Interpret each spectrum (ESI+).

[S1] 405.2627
(62.9822 999) / (67.0545 212) <C5H7+> / (81.0700 465) <C6H9+> / (93.0700 314) <C7H9+> / (95.0491 153) <C6H7O+> / (95.0856 470) <C7H11+> / (105.0699 846) <C8H9+> / (107.0857 401) <C8H11+> / (109.1012 282) <C8H13+> / (119.0855 227) <C9H11+> / (121.1013 317) <C9H13+> / (131.0855 150) <C10H11+> / (133.1012 259) <C10H13+> / (135.1165 245) <C10H15+> / (145.1010 337) <C11H13+> / (147.1165 206) <C11H15+> / (149.1324 187) <C11H17+> / (157.1013 205) <C12H13+> / (159.1168 300) <C12H15+> / (161.1322 239) <C12H17+> / (163.1119 207) <C11H15O+> / (171.1171 159) <C13H15+> / (173.1325 169) <C13H17+> / (175.1116 160) <C12H15O+> / (195.1378 177) <C12H19O2+> / (263.2007 155) <C17H27O2+> / (275.1997 169) <C18H27O2+> / (323.1955 420) / (323.2366 302) <C23H31O+> / (341.2061 445) / (341.2479 653) <C23H33O2+> / (351.2318 358) <C24H31O2+> / (359.2596 281) <C23H35O3+> / (369.2418 496) <C24H33O3+> / (370.2467 174) / (387.2534 579) <C24H35O4+>
Which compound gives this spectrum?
Likely formula C24H36O5 ([M+H]+, ion C24H37O5+). Class: Steroids and steroid derivatives. Estimated probability 0.88. It comes off at 251 s.
Possible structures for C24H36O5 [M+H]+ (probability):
- 5% 6,7-diketolithocholic acid, CC(CCC(=O)O)C1CCC2C3C(=O)C(=O)C4CC(O)CCC4(C)C3CCC12C
- 4% CC(CCC(=O)O)C1CCC2C3CCC4CC(O)C(=O)C(=O)C4(C)C3CCC12C
- 4% 2beta,3beta-Dihydroxy-6-oxo-5alpha-chol-7-en-24-oic acid, CC(CCC(=O)O)C1CCC2C3=CC(=O)C4CC(O)C(O)CC4(C)C3CCC21C
- 87% not listed

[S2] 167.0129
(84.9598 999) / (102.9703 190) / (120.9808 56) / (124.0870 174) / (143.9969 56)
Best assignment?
Likely inorganic or metal-containing ion. Estimated probability 0.80. It comes off at 252 s.

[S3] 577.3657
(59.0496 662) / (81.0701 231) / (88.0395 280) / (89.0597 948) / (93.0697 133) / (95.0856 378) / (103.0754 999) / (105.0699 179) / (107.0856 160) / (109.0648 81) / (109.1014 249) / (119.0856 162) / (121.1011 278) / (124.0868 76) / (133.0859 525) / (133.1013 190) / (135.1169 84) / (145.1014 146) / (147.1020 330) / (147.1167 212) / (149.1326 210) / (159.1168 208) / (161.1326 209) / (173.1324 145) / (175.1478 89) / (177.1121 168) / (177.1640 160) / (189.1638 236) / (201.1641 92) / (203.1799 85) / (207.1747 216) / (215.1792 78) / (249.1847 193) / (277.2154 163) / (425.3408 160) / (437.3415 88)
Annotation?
By mass alone: 173.1324 C13H17+, 161.1326 C12H17+, 159.1168 C12H15+, 149.1326 C11H17+, 147.1167 C11H15+, 145.1014 C11H13+, 135.1169 C10H15+, 133.1013 C10H13+, 121.1011 C9H13+, 119.0856 C9H11+, 109.1014 C8H13+, 107.0856 C8H11+, 105.0699 C8H9+, 95.0856 C7H11+, 93.0697 C7H9+, 89.0597 C4H9O2+, 88.0395 C3H6NO2+, 81.0701 C6H9+, 59.0496 C3H7O+. It comes off at 252 s.

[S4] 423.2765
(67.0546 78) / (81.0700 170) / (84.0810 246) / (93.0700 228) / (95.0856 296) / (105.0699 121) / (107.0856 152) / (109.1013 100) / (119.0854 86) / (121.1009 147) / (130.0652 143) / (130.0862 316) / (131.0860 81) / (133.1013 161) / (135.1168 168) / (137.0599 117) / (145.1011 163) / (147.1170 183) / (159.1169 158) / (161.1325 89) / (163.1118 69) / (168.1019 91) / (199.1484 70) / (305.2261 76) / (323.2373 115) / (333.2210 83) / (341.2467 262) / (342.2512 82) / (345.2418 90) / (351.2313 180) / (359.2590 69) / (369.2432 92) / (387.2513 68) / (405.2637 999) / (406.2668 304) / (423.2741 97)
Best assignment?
By mass alone: 161.1325 C12H17+, 159.1169 C12H15+, 147.1170 C11H15+, 145.1011 C11H13+, 135.1168 C10H15+, 133.1013 C10H13+, 131.0860 C10H11+, 130.0652 C9H8N+, 121.1009 C9H13+, 119.0854 C9H11+, 109.1013 C8H13+, 107.0856 C8H11+, 105.0699 C8H9+, 95.0856 C7H11+, 93.0700 C7H9+, 84.0810 C5H10N+, 81.0700 C6H9+, 67.0546 C5H7+. It comes off at 253 s.

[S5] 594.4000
(81.0700 59) <C6H9+> / (95.0853 109) <C7H11+> / (107.0855 71) <C8H11+> / (109.1012 56) <C8H13+> / (121.1009 56) <C9H13+> / (124.0758 61) / (133.1010 79) <C10H13+> / (147.1164 73) <C11H15+> / (149.1327 77) <C11H17+> / (159.1170 87) <C12H15+> / (161.1324 51) <C12H17+> / (175.1481 55) <C13H19+> / (177.1635 57) <C13H21+> / (180.1019 999) <C10H14NO2+> / (181.1054 127) / (189.1643 104) <C14H21+> / (201.1632 72) <C15H21+> / (207.1750 61) <C14H23O+> / (249.1839 85) <C16H25O2+> / (303.1699 202) / (425.3402 75) <C29H45O2+> / (437.3415 103) <C30H45O2+>
What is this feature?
Best ion formula, uncertain: C33H56NO8+. Estimated probability 0.53. It comes off at 253 s.

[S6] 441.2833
(59.0495 5) <C3H7O+> / (60.0812 16) / (67.0545 11) <C5H7+> / (69.0702 12) <C5H9+> / (79.0544 6) <C6H7+> / (81.0699 24) <C6H9+> / (83.0856 6) <C6H11+> / (85.0285 49) <C4H5O2+> / (93.0698 16) <C7H9+> / (95.0855 29) <C7H11+> / (105.0700 6) <C8H9+> / (107.0854 24) <C8H11+> / (109.1010 19) <C8H13+> / (119.0854 16) <C9H11+> / (121.1011 31) <C9H13+> / (123.1164 6) <C9H15+> / (125.0963 10) <C8H13O+> / (133.1011 13) <C10H13+> / (135.1167 24) <C10H15+> / (144.1019 113) / (145.1018 5) <C11H13+> / (147.1165 12) <C11H15+> / (149.1327 13) <C11H17+> / (159.1166 6) <C12H15+> / (161.1324 12) <C12H17+> / (163.1478 6) <C12H19+> / (173.1321 6) <C13H17+> / (175.1478 13) <C13H19+> / (177.0543 5) <C10H9O3+> / (263.2001 10) <C17H27O2+> / (317.1785 17) / (335.1897 29) / (336.1915 5) / (351.2514 25) <C21H35O4+> / (352.2539 6) / (441.2822 999) <C24H41O7+ precursor>
Identity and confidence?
Best ion formula, uncertain: C24H41O7+. Another ion of the same compound would help confirm this. Estimated probability 0.75. It comes off at 255 s.

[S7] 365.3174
(69.0702 41) <C5H9+> / (70.0654 367) <C4H8N+> / (72.0810 999) <C4H10N+> / (81.0701 55) <C6H9+> / (89.1072 86) <C4H13N2+> / (91.0542 73) <C7H7+> / (93.0699 60) <C7H9+> / (95.0856 70) <C7H11+> / (105.0700 79) <C8H9+> / (119.0854 100) <C9H11+> / (126.0525 704) / (126.0911 84) <C7H12NO+> / (133.1011 75) <C10H13+> / (138.1278 92) <C9H16N+> / (147.1169 60) <C11H15+> / (161.1327 55) <C12H17+> / (171.1167 52) <C13H15+> / (175.1482 102) <C13H19+> / (204.1750 56) <C14H22N+> / (217.1954 100) <C16H25+> / (240.2320 340) <C15H30NO+> / (241.1952 41) / (241.2363 68) / (246.2216 45) <C17H28N+> / (259.2056 80) / (262.2139 513) / (263.2160 100) / (267.2067 82) <C15H27N2O2+> / (307.2712 743) / (308.2751 115) / (330.2787 604) <C22H36NO+> / (331.2816 170) / (347.3058 713) <C22H39N2O+> / (348.3090 209)
Best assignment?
Tentatively the lipid FA 18:3;O amide of putrescine (C22H40N2O2, [M+H]+). A better scan would help confirm this. Estimated probability 0.73. It comes off at 256 s.

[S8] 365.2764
(67.0546 43) <C5H7+> / (69.0702 38) <C5H9+> / (70.0655 295) <C4H8N+> / (72.0811 725) <C4H10N+> / (79.0544 36) <C6H7+> / (81.0700 75) <C6H9+> / (85.0284 44) <C4H5O2+> / (89.1073 62) <C4H13N2+> / (91.0543 60) <C7H7+> / (93.0699 58) <C7H9+> / (95.0855 55) <C7H11+> / (105.0701 69) <C8H9+> / (107.0855 42) <C8H11+> / (119.0856 63) <C9H11+> / (121.1011 51) <C9H13+> / (126.0526 541) <C4H9NNaO2+> / (126.0912 54) <C7H12NO+> / (131.0853 47) <C10H11+> / (133.1009 85) <C10H13+> / (138.1278 62) <C9H16N+> / (175.1478 58) <C13H19+> / (204.1746 42) / (217.1949 83) <C16H25+> / (240.2324 278) <C15H30NO+> / (259.2052 48) / (262.2138 450) <C15H29NNaO+> / (263.2168 63) / (267.2078 68) / (307.2711 539) <C17H36N2NaO+> / (308.2749 86) / (330.2788 411) / (331.2814 86) / (347.3059 506) / (348.3088 163) / (365.2769 999) <C19H38N2NaO3+ precursor>
Which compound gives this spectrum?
Likely Lauramidopropyl betaine, CCCCCCCCCCCC(=O)NCCC[N+](C)(C)CC(=O)[O-] or a close isomer (C19H38N2O3, [M+Na]+). Estimated probability 0.81. It comes off at 256 s.
Possible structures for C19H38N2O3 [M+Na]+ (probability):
- 81% Lauramidopropyl betaine, CCCCCCCCCCCC(=O)NCCC[N+](C)(C)CC(=O)[O-]
- 19% not listed

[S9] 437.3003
(55.0548 52) <C4H7+> / (71.0858 156) <C5H11+> / (81.0700 48) <C6H9+> / (83.0856 51) <C6H11+> / (84.0808 121) <C5H10N+> / (97.1012 152) <C7H13+> / (99.0805 99) <C6H11O+> / (107.0855 51) <C8H11+> / (125.0961 155) <C8H13O+> / (130.0862 62) <C6H12NO2+> / (138.1277 58) <C9H16N+> / (159.1171 46) <C12H15+> / (204.1747 785) <C14H22N+> / (205.1780 118) / (210.1487 40) <C12H20NO2+> / (258.1848 91) <C17H24NO+> / (267.2063 686) <C15H27N2O2+> / (268.2095 125) / (275.2114 101) <C17H27N2O+> / (276.1951 999) <C17H26NO2+> / (277.1958 150) / (321.2169 232) <C18H29N2O3+> / (322.2197 40) / (339.2278 589) <C18H31N2O4+> / (340.2310 122) / (374.2692 77) <C23H36NO3+> / (401.2800 60) <C24H37N2O3+> / (419.2904 104) <C24H39N2O4+> / (437.3004 623) <C24H41N2O5+ precursor>
What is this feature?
Best ion formula, uncertain: C24H41N2O5+. Estimated probability 0.64. It comes off at 257 s.

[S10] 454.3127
(60.0813 253) <C3H10N+> / (67.0545 168) <C5H7+> / (81.0700 266) <C6H9+> / (85.0285 926) <C4H5O2+> / (93.0700 183) <C7H9+> / (95.0856 348) <C7H11+> / (105.0701 195) <C8H9+> / (107.0857 260) <C8H11+> / (109.1011 325) <C8H13+> / (111.0804 83) <C7H11O+> / (119.0858 267) <C9H11+> / (121.1012 284) <C9H13+> / (131.0859 136) <C10H11+> / (133.1012 252) <C10H13+> / (135.1167 229) <C10H15+> / (145.1013 242) <C11H13+> / (147.1169 247) <C11H15+> / (149.1326 128) <C11H17+> / (157.1012 115) <C12H13+> / (158.1181 82) <C8H16NO2+> / (159.1170 540) <C12H15+> / (161.1322 202) <C12H17+> / (163.1482 114) <C12H19+> / (171.1164 87) <C13H15+> / (173.1327 231) <C13H17+> / (175.1485 213) <C13H19+> / (183.1165 86) <C14H15+> / (185.1324 151) <C14H17+> / (187.1484 359) <C14H19+> / (189.1642 177) <C14H21+> / (199.1481 130) <C15H19+> / (201.1640 207) <C15H21+> / (213.1640 118) <C16H21+> / (215.1793 95) <C16H23+> / (275.1996 140) <C18H27O2+> / (454.3157 999) <C25H44NO6+ precursor>
Best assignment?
Tentatively the lipid CAR 18:3;O2 (C25H43NO6, [M+H]+). A better scan would help confirm this. Estimated probability 0.63. It comes off at 257 s.

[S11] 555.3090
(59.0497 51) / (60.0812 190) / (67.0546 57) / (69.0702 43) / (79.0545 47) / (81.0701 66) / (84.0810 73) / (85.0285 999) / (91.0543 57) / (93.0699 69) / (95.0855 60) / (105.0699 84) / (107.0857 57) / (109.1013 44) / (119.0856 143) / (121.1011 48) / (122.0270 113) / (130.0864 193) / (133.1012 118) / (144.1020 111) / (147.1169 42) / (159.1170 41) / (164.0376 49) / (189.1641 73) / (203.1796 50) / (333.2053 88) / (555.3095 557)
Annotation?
By mass alone: 133.1012 C10H13+, 119.0856 C9H11+, 107.0857 C8H11+, 105.0699 C8H9+, 95.0855 C7H11+, 93.0699 C7H9+, 91.0543 C7H7+, 85.0285 C4H5O2+, 84.0810 C5H10N+, 81.0701 C6H9+, 67.0546 C5H7+, 60.0812 C3H10N+, 59.0497 C3H7O+. It comes off at 257 s.

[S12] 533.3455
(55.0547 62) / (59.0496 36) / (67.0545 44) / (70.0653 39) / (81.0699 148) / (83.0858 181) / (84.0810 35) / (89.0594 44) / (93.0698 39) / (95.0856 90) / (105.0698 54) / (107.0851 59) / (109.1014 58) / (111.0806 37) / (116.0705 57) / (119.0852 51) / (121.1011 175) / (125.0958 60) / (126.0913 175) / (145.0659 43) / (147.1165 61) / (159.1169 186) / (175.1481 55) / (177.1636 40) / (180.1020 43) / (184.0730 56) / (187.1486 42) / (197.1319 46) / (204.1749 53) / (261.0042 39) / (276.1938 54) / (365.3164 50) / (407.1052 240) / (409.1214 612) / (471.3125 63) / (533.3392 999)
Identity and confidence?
By mass alone: 159.1169 C12H15+, 147.1165 C11H15+, 121.1011 C9H13+, 119.0852 C9H11+, 116.0705 C5H10NO2+, 109.1014 C8H13+, 107.0851 C8H11+, 105.0698 C8H9+, 95.0856 C7H11+, 93.0698 C7H9+, 89.0594 C4H9O2+, 84.0810 C5H10N+, 83.0858 C6H11+, 81.0699 C6H9+, 70.0653 C4H8N+, 67.0545 C5H7+, 59.0496 C3H7O+, 55.0547 C4H7+. It comes off at 258 s.

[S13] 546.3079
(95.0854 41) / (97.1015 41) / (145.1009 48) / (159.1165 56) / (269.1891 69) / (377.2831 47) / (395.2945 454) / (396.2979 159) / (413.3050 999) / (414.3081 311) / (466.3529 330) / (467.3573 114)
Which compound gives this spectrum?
Ion formula C27H48NO8S+; adduct and structure open. It comes off at 259 s.

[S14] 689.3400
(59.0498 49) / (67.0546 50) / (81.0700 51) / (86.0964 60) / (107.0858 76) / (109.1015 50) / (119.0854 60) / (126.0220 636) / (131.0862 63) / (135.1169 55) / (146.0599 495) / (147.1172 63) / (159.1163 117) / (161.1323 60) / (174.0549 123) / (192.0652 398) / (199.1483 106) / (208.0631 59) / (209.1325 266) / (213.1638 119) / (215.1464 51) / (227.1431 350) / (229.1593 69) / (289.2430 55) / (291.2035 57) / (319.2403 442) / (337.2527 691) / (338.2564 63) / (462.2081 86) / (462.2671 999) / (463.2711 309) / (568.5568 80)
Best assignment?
By mass alone: 161.1323 C12H17+, 147.1172 C11H15+, 135.1169 C10H15+, 131.0862 C10H11+, 119.0854 C9H11+, 109.1015 C8H13+, 107.0858 C8H11+, 86.0964 C5H12N+, 81.0700 C6H9+. It comes off at 260 s.

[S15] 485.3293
(81.0703 430) <C6H9+> / (93.0702 404) <C7H9+> / (95.0855 999) <C7H11+> / (105.0699 357) <C8H9+> / (107.0855 777) <C8H11+> / (109.1013 499) <C8H13+> / (111.0807 404) <C7H11O+> / (119.0855 634) <C9H11+> / (121.1013 780) <C9H13+> / (123.1169 276) <C9H15+> / (131.0855 270) <C10H11+> / (133.1014 543) <C10H13+> / (135.1166 431) <C10H15+> / (140.0681 312) / (145.1013 610) <C11H13+> / (147.1169 662) <C11H15+> / (149.1323 535) <C11H17+> / (157.1009 236) <C12H13+> / (159.1167 820) <C12H15+> / (161.1326 601) <C12H17+> / (163.1482 271) <C12H19+> / (171.1171 300) <C13H15+> / (173.1327 697) <C13H17+> / (175.1481 437) <C13H19+> / (177.1635 257) <C13H21+> / (185.1323 316) <C14H17+> / (187.1482 596) <C14H19+> / (189.1628 464) <C14H21+> / (191.1431 246) <C13H19O+> / (201.1635 612) <C15H21+> / (213.1637 242) <C16H21+> / (219.1379 371) <C14H19O2+> / (413.3050 325) <C27H41O3+> / (421.3114 358) <C29H41O2+> / (439.3218 559) <C29H43O3+> / (467.3160 294) <C30H43O4+>
What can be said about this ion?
Best ion formula, uncertain: C30H45O5+. A better scan would help confirm this. Estimated probability 0.81. It comes off at 262 s.

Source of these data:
Source: Mus musculus
Acquired on: Q Exactive
Preparation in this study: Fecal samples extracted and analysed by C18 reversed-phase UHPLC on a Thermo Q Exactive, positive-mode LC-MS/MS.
Treatment: sleep disruption
Material: feces
Medium: regular chow diet
Time: day 2 of sleep disruption
Latitude and longitude as deposited: 42.06 N, 87.67 W
Strain: C57BL/6N
Method: C18 RP UHPLC, Q Exactive, positive mode
Data set: ONR MouseStudy
MassIVE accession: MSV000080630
